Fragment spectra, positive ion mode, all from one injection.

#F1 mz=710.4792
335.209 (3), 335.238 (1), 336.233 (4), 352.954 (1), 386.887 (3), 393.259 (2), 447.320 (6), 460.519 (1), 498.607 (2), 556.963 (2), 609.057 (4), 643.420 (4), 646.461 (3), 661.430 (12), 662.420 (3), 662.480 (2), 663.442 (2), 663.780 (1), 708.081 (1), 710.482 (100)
Mass differences fit CH4S to 662.480, CH2O2 + H2O to 646.461. Ranked ion formulas (unconfirmed): C39H68NO10+ (score 0.13, explains 66%). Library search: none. It comes off at 3.0 min.

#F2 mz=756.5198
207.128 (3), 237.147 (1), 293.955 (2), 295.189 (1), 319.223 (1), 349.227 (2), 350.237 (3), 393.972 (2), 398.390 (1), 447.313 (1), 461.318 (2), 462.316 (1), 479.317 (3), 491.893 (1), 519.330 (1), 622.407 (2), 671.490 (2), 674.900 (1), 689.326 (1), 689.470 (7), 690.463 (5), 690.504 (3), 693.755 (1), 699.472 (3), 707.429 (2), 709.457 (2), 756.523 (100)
Tentative composition C41H75NO9P+. A better scan would help confirm this. It comes off at 3.0 min.
Fragment ions: m/z 756.523 C41H75NO9P+ precursor | m/z 690.504 C37H73NO8P+ (loss of C4H2O) | m/z 690.463 C36H69NO9P+ (loss of C5H6) | m/z 689.470 C37H70O9P+ (loss of C4H5N) | m/z 622.407 C31H61NO9P+ (loss of C10H14) | m/z 461.318 C28H46O3P+ | m/z 447.313 C27H43O5+ | m/z 319.223 C20H31O3+ | m/z 295.189 C17H27O4+ | m/z 237.147 C14H21O3+

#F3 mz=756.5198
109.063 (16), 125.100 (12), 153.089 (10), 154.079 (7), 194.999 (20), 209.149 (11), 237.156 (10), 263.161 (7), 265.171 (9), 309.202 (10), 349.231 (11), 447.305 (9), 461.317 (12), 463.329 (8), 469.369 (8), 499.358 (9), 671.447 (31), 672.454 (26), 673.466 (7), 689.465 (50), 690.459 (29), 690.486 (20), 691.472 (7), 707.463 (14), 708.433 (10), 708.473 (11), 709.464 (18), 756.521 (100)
Tentative composition C41H75NO9P+. A better scan would help confirm this. It comes off at 3.0 min.
Fragment ions: m/z 756.521 C41H75NO9P+ precursor | m/z 707.463 C40H68O8P+ (loss of CH7NO) | m/z 672.454 C36H67NO8P+ (loss of C5H8O) | m/z 671.447 C40H64O6P+ (loss of CH11NO3) | m/z 469.369 C31H49O3+ | m/z 461.317 C28H46O3P+ | m/z 263.161 C16H23O3+ | m/z 109.063 C7H9O+

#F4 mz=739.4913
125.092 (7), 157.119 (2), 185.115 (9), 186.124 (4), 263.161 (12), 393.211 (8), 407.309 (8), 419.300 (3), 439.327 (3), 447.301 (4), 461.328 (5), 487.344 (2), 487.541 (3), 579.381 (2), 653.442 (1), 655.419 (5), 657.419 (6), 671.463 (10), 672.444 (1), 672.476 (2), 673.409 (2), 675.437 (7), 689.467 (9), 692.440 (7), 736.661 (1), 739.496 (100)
Tentative composition C41H72O9P+. This ion alone may not settle the call. It comes off at 3.1 min.
Fragment ions: m/z 739.496 C41H72O9P+ precursor | m/z 675.437 C39H64O7P+ (loss of C2H8O2) | m/z 671.463 C37H68O8P+ (loss of C4H4O) | m/z 579.381 C33H56O6P+ (loss of C8H16O3) | m/z 487.344 C30H47O5+ | m/z 461.328 C28H45O5+ | m/z 447.301 C27H44O3P+ | m/z 263.161 C16H23O3+ | m/z 185.115 C10H17O3+

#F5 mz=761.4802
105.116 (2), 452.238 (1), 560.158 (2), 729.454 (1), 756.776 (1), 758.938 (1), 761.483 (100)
The ion is C41H70NaO11+. This ion alone may not settle the call. It comes off at 3.1 min.

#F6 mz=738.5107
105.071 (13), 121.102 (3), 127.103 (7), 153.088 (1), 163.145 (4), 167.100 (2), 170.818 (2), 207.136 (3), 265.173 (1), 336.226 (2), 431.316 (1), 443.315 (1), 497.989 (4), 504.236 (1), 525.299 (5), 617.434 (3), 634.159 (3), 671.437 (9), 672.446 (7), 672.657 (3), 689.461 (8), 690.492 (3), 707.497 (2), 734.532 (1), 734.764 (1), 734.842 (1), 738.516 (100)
Tentative composition C41H72NO10+. This ion alone may not settle the call. It comes off at 3.2 min.
Fragment ions: m/z 738.516 C41H72NO10+ precursor | m/z 690.492 C40H68NO8+ (loss of CH4O2) | m/z 689.461 C40H65O9+ (loss of CH7NO) | m/z 672.446 C39H62NO8+ (loss of C2H10O2) | m/z 617.434 C37H61O7+ (loss of C4H11NO3) | m/z 525.299 C28H45O9+ | m/z 431.316 C27H43O4+ | m/z 207.136 C13H19O2+ | m/z 121.102 C9H13+ | m/z 105.071 C8H9+

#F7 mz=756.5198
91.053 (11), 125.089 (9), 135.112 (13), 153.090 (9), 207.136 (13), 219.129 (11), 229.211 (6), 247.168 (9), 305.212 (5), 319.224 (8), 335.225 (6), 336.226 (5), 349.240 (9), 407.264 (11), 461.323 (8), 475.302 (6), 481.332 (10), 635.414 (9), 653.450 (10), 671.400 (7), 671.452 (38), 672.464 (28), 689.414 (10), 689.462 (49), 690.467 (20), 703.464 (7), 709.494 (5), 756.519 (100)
Tentative composition C41H75NO9P+. A better scan would help confirm this. It comes off at 3.2 min.
Fragment ions: m/z 756.519 C41H75NO9P+ precursor | m/z 703.464 C41H68O7P+ (loss of 2 H2O + NH3) | m/z 672.464 C36H67NO8P+ (loss of C5H8O) | m/z 653.450 C37H66O7P+ (loss of C4H9NO2) | m/z 461.323 C28H45O5+ | m/z 336.226 C16H35NO4P+ | m/z 319.224 C20H31O3+ | m/z 247.168 C16H23O2+ | m/z 207.136 C13H19O2+ | m/z 153.090 C9H13O2+ | m/z 91.053 C7H7+

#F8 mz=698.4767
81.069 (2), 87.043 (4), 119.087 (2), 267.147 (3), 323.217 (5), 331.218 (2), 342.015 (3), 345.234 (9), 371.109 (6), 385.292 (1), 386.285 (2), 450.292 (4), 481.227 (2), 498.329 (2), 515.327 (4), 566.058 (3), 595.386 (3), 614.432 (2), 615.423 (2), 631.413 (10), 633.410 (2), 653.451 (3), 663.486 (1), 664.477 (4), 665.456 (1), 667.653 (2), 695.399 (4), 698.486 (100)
Mass differences fit CH3NO to 653.451. Fragments with one fitting formula: 87.043 C4H7O2+. Formula: undetermined. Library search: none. It comes off at 3.2 min.

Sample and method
Organism: Antarctic bacteria
Mass spectrometer: Agilent QTOF
Treatment: sodium nitroprusside (SNP)
Title: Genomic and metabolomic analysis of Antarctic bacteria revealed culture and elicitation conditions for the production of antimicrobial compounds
